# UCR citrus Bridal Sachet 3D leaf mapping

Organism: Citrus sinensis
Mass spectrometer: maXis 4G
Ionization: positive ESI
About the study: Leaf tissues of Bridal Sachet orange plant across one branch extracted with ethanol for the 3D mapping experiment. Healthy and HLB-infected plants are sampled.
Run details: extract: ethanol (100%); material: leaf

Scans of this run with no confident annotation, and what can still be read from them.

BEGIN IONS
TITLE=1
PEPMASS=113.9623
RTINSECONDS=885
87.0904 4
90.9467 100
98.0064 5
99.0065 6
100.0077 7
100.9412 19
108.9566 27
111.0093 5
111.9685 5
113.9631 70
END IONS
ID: Reads as iron adduct ion (FeC2H4NO+). This scan alone may not settle the call. Confidence 0.84.

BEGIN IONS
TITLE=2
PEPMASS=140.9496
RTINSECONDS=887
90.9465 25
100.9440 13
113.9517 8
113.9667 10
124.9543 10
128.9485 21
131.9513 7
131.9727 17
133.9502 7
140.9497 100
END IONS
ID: Reads as inorganic or metal-containing ion. This scan alone may not settle the call. Confidence 0.70.

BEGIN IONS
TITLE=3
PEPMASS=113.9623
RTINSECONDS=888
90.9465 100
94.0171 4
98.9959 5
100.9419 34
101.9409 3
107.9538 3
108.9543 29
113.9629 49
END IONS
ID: Reads as iron adduct ion (FeC2H4NO+). This scan alone may not settle the call. Confidence 0.89.

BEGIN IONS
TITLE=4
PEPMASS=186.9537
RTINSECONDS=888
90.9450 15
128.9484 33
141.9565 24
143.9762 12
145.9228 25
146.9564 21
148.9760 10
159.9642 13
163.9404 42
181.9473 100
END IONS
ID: Reads as inorganic or metal-containing ion. This scan alone may not settle the call. Confidence 0.76.

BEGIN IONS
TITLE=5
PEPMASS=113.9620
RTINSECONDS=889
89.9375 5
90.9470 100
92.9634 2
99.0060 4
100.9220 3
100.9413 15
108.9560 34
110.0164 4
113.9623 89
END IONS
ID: Reads as iron adduct ion (FeC2H4NO+). This scan alone may not settle the call. Confidence 0.85.

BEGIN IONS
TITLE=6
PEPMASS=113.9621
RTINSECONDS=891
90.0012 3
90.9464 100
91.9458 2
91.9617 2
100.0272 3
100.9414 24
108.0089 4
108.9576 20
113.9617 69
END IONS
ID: Reads as iron adduct ion (FeC2H4NO+). This scan alone may not settle the call. Confidence 0.80.

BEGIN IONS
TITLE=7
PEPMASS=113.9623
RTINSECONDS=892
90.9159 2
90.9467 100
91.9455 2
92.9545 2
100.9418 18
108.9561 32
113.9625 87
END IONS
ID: Reads as inorganic or metal-containing ion. This scan alone may not settle the call. Confidence 0.76.

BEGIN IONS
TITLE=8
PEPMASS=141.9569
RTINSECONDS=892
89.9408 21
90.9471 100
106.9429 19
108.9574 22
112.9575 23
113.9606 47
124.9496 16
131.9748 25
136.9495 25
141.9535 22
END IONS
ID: Reads as inorganic or metal-containing ion. Confidence 0.80.

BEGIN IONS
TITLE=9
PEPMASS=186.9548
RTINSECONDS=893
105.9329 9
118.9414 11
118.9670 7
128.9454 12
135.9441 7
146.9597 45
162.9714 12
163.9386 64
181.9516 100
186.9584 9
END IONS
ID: Reads as inorganic or metal-containing ion. Confidence 0.80.

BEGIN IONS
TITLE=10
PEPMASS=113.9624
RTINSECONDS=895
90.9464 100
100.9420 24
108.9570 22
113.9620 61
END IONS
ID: Reads as inorganic or metal-containing ion. This scan alone may not settle the call. Confidence 0.74.
